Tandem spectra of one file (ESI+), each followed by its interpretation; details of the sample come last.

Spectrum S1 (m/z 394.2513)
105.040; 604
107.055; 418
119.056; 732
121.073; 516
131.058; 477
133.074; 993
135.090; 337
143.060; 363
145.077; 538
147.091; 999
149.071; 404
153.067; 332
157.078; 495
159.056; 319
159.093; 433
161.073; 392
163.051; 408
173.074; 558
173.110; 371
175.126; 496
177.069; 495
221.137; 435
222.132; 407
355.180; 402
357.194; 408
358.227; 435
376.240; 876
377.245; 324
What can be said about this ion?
Losses from the precursor: H2O to 376.240. Retention time: 238 s.

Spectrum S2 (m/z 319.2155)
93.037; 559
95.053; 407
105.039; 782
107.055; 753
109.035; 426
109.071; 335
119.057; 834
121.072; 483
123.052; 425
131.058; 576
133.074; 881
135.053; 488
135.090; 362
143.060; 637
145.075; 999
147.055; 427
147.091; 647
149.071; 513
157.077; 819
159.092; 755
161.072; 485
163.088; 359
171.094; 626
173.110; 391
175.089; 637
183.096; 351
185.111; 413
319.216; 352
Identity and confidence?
No confident match or formula. Retention time: 240 s.

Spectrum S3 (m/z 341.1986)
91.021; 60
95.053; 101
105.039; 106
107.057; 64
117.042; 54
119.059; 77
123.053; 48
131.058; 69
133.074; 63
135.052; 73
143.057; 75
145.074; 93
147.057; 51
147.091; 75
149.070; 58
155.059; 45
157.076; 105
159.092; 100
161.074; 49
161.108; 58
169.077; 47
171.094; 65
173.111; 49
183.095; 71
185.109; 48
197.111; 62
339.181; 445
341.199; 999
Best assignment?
No confident match or formula. Retention time: 240 s.

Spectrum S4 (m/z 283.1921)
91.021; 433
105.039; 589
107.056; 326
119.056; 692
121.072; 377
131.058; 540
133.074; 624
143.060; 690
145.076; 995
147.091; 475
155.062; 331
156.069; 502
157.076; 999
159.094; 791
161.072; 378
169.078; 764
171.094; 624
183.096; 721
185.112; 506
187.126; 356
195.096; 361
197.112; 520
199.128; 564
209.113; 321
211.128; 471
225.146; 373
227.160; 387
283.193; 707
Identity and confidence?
No annotation. Retention time: 247 s.

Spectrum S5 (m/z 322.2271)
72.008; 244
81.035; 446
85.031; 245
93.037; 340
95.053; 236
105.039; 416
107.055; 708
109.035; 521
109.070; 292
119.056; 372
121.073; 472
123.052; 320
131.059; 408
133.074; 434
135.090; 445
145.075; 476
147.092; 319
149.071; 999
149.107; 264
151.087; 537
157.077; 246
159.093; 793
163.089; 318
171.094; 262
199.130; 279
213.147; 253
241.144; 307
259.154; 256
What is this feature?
By mass alone: 149.107 C9H13N2+, 72.008 C2H2NO2+. Retention time: 250 s.

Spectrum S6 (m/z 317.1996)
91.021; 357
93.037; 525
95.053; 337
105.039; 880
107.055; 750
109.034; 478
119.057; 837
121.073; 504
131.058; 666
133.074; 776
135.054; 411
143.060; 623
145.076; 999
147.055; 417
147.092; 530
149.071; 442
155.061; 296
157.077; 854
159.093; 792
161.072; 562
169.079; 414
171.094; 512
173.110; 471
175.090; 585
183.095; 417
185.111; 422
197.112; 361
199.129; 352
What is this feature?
Not annotated. Retention time: 252 s.

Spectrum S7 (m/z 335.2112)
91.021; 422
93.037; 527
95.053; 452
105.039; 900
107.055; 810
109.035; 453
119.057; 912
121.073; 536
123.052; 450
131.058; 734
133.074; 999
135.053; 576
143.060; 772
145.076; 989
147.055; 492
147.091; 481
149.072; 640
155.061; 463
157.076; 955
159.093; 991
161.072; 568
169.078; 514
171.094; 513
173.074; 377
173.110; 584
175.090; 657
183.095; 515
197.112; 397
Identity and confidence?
Unknown. Retention time: 253 s.

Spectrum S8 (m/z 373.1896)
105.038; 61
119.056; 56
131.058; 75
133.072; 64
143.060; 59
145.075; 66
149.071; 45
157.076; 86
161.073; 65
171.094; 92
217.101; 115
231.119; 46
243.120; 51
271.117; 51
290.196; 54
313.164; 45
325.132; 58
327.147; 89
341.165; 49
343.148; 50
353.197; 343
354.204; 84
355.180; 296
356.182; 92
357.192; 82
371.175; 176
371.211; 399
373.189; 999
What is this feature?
Losses from the precursor: C2H6O to 327.147. Retention time: 253 s.

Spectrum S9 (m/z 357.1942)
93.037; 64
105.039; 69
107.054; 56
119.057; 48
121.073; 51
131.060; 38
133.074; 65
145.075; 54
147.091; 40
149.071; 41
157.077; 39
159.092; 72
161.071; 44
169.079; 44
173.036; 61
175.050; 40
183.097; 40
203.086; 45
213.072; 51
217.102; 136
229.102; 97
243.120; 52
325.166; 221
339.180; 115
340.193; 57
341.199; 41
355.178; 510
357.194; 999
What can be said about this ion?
Reads as iron adduct ion (FeC15H36NO3Na+). This scan alone may not settle the call. Retention time: 255 s.

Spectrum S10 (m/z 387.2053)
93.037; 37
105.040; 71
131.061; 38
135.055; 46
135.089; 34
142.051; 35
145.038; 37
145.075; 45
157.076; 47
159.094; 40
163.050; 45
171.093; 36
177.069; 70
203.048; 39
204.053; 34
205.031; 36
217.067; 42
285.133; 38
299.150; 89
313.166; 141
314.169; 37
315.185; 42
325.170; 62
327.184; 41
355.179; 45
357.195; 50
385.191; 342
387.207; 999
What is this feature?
Losses from the precursor: CH4O to 355.179, C2H4O2 to 327.184. Retention time: 256 s.

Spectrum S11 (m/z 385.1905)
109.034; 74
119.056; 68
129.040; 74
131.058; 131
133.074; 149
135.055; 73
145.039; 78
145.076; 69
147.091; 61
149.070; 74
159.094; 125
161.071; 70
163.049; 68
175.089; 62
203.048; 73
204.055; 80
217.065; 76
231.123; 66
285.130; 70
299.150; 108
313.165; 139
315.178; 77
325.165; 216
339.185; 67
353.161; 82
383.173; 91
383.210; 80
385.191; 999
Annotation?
Losses from the precursor: CH2O2 to 339.185. Retention time: 257 s.

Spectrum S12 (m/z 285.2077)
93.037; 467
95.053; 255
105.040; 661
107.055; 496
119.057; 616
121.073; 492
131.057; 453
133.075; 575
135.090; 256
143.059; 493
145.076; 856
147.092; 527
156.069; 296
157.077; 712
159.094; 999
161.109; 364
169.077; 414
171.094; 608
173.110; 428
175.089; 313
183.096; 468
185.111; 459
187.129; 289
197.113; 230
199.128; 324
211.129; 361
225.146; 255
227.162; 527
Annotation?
Unassigned. Retention time: 258 s.

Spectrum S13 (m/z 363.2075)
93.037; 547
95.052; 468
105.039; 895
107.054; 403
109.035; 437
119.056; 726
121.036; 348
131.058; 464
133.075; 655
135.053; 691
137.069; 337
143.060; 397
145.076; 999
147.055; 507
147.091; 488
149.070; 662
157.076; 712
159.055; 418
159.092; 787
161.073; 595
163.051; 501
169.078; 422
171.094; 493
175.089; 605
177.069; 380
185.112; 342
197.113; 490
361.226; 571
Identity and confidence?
Best ion formula, uncertain: C23H27N2O2+. Much of the strong signal is not assigned to this ion. Retention time: 258 s.

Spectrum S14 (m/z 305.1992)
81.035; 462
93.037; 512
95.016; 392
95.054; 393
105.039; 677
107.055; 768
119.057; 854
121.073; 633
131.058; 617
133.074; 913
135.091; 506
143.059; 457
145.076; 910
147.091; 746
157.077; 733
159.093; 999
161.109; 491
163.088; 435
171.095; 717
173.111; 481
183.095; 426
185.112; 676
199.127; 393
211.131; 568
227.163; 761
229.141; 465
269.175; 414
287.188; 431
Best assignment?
Losses from the precursor: H2O to 287.188. Retention time: 259 s.

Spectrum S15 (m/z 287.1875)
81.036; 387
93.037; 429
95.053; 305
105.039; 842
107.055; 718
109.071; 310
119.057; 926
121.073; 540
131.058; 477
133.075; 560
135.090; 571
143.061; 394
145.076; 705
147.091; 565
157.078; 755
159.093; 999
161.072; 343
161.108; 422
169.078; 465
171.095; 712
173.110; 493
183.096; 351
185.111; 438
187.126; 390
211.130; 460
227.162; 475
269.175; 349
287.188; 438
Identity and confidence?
Unknown. Retention time: 259 s.

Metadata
Species: Sarcophyton trocheliophorum
Acquired on: maXis
Run details: material: soft coral crude extract; setting: West Channel; latitude and longitude as deposited: 7.54 N, 134.47 E; extract: dichloromethane-methanol (1:1); method: C18 reverse phase, ESI positive, maXis
Study: Sarcophyton coral samples from Palau
Keywords: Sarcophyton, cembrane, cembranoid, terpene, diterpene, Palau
